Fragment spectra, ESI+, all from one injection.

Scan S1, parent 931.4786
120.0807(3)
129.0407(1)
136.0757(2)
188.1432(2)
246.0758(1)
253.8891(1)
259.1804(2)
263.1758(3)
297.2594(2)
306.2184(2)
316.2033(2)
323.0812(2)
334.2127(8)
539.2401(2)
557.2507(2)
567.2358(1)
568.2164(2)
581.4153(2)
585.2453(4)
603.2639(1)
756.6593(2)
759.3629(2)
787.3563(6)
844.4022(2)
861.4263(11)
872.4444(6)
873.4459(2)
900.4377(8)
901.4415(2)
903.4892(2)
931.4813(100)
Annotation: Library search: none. No confident formula. Mass differences fit CH5N to 900.4377. Fragments with one fitting formula: 120.0807 C8H10N+. Possible markers: 120.0807 (phenylalanine immonium). Elutes at 268 s.

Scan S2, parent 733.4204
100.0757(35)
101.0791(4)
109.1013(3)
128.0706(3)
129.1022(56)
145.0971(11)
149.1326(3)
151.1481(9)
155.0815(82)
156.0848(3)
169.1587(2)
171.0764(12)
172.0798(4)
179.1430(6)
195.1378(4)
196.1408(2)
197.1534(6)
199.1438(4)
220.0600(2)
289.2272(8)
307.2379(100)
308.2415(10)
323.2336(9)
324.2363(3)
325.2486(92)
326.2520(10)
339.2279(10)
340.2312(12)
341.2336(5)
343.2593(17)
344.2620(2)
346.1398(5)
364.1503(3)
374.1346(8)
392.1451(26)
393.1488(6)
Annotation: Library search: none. No confident formula. Fragments with one fitting formula: 171.0764 C7H11N2O3+, 151.1481 C11H19+, 145.0971 C6H13N2O2+. Elutes at 362 s.

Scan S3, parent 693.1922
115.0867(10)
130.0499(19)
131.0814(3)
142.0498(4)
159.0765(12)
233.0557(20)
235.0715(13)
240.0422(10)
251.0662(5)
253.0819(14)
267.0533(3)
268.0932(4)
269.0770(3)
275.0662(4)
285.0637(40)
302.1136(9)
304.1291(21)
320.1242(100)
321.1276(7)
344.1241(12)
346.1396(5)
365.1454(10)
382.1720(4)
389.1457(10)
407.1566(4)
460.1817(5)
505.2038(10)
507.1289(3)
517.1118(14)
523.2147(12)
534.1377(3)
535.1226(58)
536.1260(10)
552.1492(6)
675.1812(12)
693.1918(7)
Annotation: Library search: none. Tentative formulas, best first: C34H33N2O14+, score 0.32. Mass differences fit H2O to 675.1812. Fragments with one fitting formula: 159.0765 C6H11N2O3+, 130.0499 C5H8NO3+, 115.0867 C5H11N2O+. Elutes at 263 s.

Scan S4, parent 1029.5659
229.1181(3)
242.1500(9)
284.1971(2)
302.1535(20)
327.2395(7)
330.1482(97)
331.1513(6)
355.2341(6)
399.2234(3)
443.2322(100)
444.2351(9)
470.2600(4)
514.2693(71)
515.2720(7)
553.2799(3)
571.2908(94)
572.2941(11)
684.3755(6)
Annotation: Ion C54H77N8O12+, likely [2M+H]+ of C27H38N4O6; structure open. Another ion of the same compound would help confirm this. Elutes at 347 s.
Assigned peaks: 242.1500 C11H20N3O3+ | 302.1535 C21H20NO+ | 327.2395 C16H31N4O3+ | 330.1482 C22H20NO2+

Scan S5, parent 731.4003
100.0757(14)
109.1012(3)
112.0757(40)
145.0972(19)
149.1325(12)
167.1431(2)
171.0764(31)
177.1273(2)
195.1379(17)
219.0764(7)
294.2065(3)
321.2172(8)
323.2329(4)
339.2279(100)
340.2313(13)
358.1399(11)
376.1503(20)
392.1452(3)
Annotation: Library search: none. No confident formula. Fragments with one fitting formula: 171.0764 C7H11N2O3+, 149.1325 C11H17+, 145.0972 C6H13N2O2+. Elutes at 367 s.

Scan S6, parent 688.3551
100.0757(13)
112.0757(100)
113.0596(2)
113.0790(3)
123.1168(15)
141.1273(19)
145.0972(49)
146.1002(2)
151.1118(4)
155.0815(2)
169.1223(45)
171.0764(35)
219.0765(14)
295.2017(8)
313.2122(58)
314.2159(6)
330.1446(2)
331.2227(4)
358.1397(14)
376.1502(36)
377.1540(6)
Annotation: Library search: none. No confident formula. Fragments with one fitting formula: 171.0764 C7H11N2O3+, 145.0972 C6H13N2O2+, 123.1168 C9H15+, 100.0757 C5H10NO+. Elutes at 322 s.

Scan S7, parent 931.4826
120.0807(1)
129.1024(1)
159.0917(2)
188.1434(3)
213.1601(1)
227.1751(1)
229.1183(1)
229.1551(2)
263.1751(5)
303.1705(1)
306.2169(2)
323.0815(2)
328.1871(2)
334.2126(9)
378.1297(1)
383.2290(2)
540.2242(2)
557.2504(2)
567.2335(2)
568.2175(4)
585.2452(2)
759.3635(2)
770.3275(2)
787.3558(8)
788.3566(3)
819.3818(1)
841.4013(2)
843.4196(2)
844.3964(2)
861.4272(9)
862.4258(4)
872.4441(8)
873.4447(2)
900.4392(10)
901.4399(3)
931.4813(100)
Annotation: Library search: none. No confident formula. Mass differences fit CH5N to 900.4392. Fragments with one fitting formula: 159.0917 C10H11N2+, 129.1024 C6H13N2O+, 120.0807 C8H10N+. Possible markers: 159.0917 (tryptophan immonium). Elutes at 263 s.

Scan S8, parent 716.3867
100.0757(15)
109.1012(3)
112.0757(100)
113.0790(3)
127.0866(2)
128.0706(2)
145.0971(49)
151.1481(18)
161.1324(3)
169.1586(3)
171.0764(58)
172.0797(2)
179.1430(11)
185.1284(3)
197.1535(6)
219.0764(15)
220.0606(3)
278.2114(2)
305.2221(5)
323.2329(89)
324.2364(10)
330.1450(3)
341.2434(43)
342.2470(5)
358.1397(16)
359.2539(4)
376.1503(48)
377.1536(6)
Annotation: Tentatively Nocobactin NA 10152A, CCCCCCCC(OC(=O)C(CCCCN(O)C(C)=O)NC(=O)c1nc(-c2ccccc2O)oc1C)C(C)C(=O)NC1CCCCN(O)C1=O or a related isomer (C36H53N5O10, [M+H]+). Elutes at 353 s.
Assigned peaks: 100.0757 C5H10NO+ | 112.0757 C6H10NO+ | 145.0971 C6H13N2O2+ | 151.1481 C11H19+ | 171.0764 C7H11N2O3+ | 179.1430 C12H19O+ | 197.1535 C12H21O2+ | 219.0764 C11H11N2O3+ | 305.2221 C18H29N2O2+ | 323.2329 C18H31N2O3+ | 341.2434 C18H33N2O4+ | 358.1397 C18H20N3O5+ | 359.2539 C18H35N2O5+ | 376.1503 C18H22N3O6+

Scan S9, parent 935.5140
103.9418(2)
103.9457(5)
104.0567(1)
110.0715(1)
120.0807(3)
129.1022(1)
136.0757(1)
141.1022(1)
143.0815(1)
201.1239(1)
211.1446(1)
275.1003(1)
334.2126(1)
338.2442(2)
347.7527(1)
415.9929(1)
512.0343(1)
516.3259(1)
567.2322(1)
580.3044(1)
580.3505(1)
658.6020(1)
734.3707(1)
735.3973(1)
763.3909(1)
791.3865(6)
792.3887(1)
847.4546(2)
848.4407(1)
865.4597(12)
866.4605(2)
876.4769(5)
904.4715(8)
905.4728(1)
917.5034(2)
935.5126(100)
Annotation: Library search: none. No confident formula. Mass differences fit H2O to 917.5034, CH5N to 904.4715. Fragments with one fitting formula: 143.0815 C6H11N2O2+, 136.0757 C8H10NO+, 120.0807 C8H10N+. Possible markers: 120.0807 (phenylalanine immonium). Elutes at 262 s.

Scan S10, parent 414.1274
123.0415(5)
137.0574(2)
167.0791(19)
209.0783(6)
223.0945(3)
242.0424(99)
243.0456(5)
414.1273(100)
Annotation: Ion C18H21N3NaO7+, likely [M+Na]+ of C18H21N3O7; structure open. Another ion of the same compound would help confirm this. Elutes at 275 s.
Assigned peaks: 123.0415 C5H8NaO2+ | 167.0791 C6H12N2NaO2+ | 209.0783 C9H14NaO4+ | 242.0424 C11H9NNaO4+ | 414.1273 C18H21N3NaO7+ (precursor)

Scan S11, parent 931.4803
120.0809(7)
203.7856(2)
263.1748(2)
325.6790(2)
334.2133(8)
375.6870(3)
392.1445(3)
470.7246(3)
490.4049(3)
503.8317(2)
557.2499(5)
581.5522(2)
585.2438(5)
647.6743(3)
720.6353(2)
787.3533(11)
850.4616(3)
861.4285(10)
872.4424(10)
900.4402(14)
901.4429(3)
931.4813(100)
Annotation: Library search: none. No confident formula. Mass differences fit CH5N to 900.4402. Fragments with one fitting formula: 120.0809 C8H10N+. Possible markers: 120.0809 (phenylalanine immonium). Elutes at 272 s.

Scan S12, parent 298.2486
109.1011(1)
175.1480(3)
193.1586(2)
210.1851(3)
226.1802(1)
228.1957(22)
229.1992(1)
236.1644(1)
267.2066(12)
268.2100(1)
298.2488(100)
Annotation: Tentative composition C16H32N3O2+. This scan alone may not settle the call. Elutes at 273 s.
Assigned peaks: 175.1480 C13H19+ | 193.1586 C13H21O+ | 210.1851 C13H24NO+ (loss of C3H8N2O) | 228.1957 C13H26NO2+ (loss of C3H6N2) | 267.2066 C15H27N2O2+ (loss of CH5N) | 298.2488 C16H32N3O2+ (precursor)

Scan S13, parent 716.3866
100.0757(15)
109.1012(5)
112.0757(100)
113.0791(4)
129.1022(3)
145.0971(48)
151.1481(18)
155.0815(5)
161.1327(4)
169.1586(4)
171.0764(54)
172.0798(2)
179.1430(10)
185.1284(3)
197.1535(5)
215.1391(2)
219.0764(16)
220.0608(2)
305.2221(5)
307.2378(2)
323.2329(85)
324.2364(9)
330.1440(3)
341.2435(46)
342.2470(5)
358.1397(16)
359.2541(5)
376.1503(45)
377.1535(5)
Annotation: Tentatively Nocobactin NA 10152A, CCCCCCCC(OC(=O)C(CCCCN(O)C(C)=O)NC(=O)c1nc(-c2ccccc2O)oc1C)C(C)C(=O)NC1CCCCN(O)C1=O or a related isomer (C36H53N5O10, [M+H]+). Elutes at 358 s.
Assigned peaks: 100.0757 C5H10NO+ | 109.1012 C8H13+ | 112.0757 C6H10NO+ | 145.0971 C6H13N2O2+ | 151.1481 C11H19+ | 155.0815 C7H11N2O2+ | 171.0764 C7H11N2O3+ | 179.1430 C12H19O+ | 197.1535 C12H21O2+ | 219.0764 C11H11N2O3+ | 305.2221 C18H29N2O2+ | 323.2329 C18H31N2O3+ | 341.2435 C18H33N2O4+ | 358.1397 C18H20N3O5+ | 359.2541 C18H35N2O5+ | 376.1503 C18H22N3O6+

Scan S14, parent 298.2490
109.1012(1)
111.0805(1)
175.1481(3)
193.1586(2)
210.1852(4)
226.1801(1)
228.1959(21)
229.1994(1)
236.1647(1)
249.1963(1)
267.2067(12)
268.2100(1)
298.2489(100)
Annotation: Tentative composition C16H32N3O2+. This scan alone may not settle the call. Elutes at 279 s.
Assigned peaks: 175.1481 C13H19+ | 193.1586 C13H21O+ | 210.1852 C13H24NO+ (loss of C3H8N2O) | 228.1959 C13H26NO2+ (loss of C3H6N2) | 267.2067 C15H27N2O2+ (loss of CH5N) | 298.2489 C16H32N3O2+ (precursor)

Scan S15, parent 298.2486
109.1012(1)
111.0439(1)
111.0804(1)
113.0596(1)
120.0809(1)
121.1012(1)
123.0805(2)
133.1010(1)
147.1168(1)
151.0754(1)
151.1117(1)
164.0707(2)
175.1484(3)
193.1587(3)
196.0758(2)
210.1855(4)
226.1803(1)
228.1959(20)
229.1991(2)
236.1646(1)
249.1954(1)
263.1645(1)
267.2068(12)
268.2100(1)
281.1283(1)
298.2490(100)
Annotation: Tentative composition C16H32N3O2+. This scan alone may not settle the call. Elutes at 284 s.
Assigned peaks: 109.1012 C8H13+ | 113.0596 C6H9O2+ | 123.0805 C8H11O+ | 175.1484 C13H19+ | 193.1587 C13H21O+ | 210.1855 C13H24NO+ (loss of C3H8N2O) | 226.1803 C13H24NO2+ (loss of C3H8N2) | 228.1959 C13H26NO2+ (loss of C3H6N2) | 267.2068 C15H27N2O2+ (loss of CH5N) | 298.2490 C16H32N3O2+ (precursor)

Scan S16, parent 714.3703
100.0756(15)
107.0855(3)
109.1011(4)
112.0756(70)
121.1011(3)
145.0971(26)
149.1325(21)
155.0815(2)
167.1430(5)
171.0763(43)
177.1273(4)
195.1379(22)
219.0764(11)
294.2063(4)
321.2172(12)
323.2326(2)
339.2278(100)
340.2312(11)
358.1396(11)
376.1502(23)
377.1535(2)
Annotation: Tentative composition C36H52N5O10+. This scan alone may not settle the call. Elutes at 364 s.
Assigned peaks: 100.0756 C5H10NO+ | 109.1011 C8H13+ | 112.0756 C6H10NO+ | 145.0971 C6H13N2O2+ | 149.1325 C11H17+ | 167.1430 C11H19O+ | 171.0763 C7H11N2O3+ | 177.1273 C12H17O+ | 195.1379 C12H19O2+ | 219.0764 C11H11N2O3+ | 294.2063 C17H28NO3+ | 321.2172 C18H29N2O3+ | 339.2278 C18H31N2O4+ | 358.1396 C18H20N3O5+ | 376.1502 C18H22N3O6+

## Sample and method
Sample origin: Streptomyces sp.
Mass spectrometer: Q Exactive
Study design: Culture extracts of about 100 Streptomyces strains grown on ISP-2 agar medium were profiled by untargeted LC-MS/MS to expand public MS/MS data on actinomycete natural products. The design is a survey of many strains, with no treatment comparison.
Material: culture extract
Extract: methanol
Method: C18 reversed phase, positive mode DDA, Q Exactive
Medium: ISP-2 agar
Time: 14 days
Data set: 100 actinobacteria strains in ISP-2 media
Keywords: Streptomyces, Natural Products, Actinobacteria
Repository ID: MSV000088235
